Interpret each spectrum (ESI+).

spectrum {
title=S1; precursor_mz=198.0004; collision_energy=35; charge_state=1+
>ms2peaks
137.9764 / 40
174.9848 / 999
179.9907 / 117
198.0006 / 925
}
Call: Reads as inorganic or metal-containing ion. Estimated probability 0.65. Elutes at 20.4 min.

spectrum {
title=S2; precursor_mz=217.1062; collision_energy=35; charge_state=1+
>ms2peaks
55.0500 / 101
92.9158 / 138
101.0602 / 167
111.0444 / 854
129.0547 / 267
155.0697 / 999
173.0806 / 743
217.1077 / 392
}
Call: Tentatively Lactone G (AA-DEG), O=C1CCCCC(=O)OCCOCCO1 or a related isomer (C10H16O5, [M+H]+). Estimated probability 0.60. Elutes at 20.4 min.
Peak assignments: 101.0602 C5H9O2+ (C5H8O3 lost); 111.0444 C6H7O2+ (C4H10O3 lost); 129.0547 C6H9O3+ (C4H8O2 lost); 155.0697 C8H11O3+ (C2H6O2 lost); 173.0806 C8H13O4+ (C2H4O lost); 217.1077 precursor
Structure candidates for C10H16O5 [M+H]+, most likely first: Lactone G (AA-DEG), O=C1CCCCC(=O)OCCOCCO1 0.30; other 0.70

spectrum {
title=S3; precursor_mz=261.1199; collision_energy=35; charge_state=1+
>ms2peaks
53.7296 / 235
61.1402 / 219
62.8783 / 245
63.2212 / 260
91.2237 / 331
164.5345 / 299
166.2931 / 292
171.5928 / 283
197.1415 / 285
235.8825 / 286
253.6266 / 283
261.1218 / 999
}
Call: Composition C12H18N2NaO3+; not identified further. Another ion of the same compound would help confirm this. Some main peaks are unassigned, so the spectrum may be mixed. Elutes at 20.4 min.

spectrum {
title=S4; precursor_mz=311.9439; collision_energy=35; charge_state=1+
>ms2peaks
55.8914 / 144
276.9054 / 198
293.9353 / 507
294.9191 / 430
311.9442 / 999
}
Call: Reads as inorganic or metal-containing ion. Estimated probability 0.80. Elutes at 20.4 min.

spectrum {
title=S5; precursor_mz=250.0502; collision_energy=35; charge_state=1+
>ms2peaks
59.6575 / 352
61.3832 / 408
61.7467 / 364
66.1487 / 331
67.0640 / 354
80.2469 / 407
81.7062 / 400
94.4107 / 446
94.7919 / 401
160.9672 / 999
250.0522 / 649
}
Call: Composition C7H17KNO4S+; not identified further. Another ion of the same compound would help confirm this. Some main peaks are unassigned, so the spectrum may be mixed. Elutes at 20.5 min.

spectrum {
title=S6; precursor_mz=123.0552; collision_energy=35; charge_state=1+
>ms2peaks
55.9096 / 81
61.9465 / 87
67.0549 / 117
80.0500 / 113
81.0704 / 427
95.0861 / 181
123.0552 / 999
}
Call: Composition C6H7N2O+; not identified further. The spectrum may be mixed. Elutes at 20.5 min.

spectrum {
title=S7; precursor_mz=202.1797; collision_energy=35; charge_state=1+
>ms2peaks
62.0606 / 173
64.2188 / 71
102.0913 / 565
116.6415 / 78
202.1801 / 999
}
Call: [M+H]+ of C11H23NO2; probably 4-Hydroxy-1-(2-hydroxyethyl)-2,2,6,6-tetramethylpiperidine, CC1(C)CC(O)CC(C)(C)N1CCO or a near isomer. Estimated probability 0.74. Elutes at 20.5 min.
Peak assignments: 62.0606 C2H8NO+ (C9H16O lost); 102.0913 C5H12NO+ (C6H12O lost); 202.1801 precursor
Structure candidates for C11H23NO2 [M+H]+, most likely first: 4-Hydroxy-1-(2-hydroxyethyl)-2,2,6,6-tetramethylpiperidine, CC1(C)CC(O)CC(C)(C)N1CCO 0.35; other 0.65

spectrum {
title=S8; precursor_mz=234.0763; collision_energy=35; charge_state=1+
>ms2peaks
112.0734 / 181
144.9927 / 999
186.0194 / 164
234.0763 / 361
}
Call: Tentatively C[N+](C)(CCO)CCCS(=O)(=O)[O-] (C7H17NO4S, [M+Na]+). Estimated probability 0.53. Elutes at 20.6 min.
Peak assignments: 112.0734 C4H11NNaO+ (C3H6O3S lost); 144.9927 C3H6NaO3S+ (C4H11NO lost); 234.0763 precursor
Structure candidates for C7H17NO4S [M+Na]+, most likely first: C[N+](C)(CCO)CCCS(=O)(=O)[O-] 0.53; other 0.47

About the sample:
Source: Mus musculus
MS platform: Thermo Q Exactive Orbitrap
Sample metadata: genotype: Akita (diabetic dam); material: placenta; method: HILIC, polarity switching, 13C-glucose tracing; chromatography: HILIC; SeQuant ZIC-HILIC (150 x 2.1mm,5um)
Dataset: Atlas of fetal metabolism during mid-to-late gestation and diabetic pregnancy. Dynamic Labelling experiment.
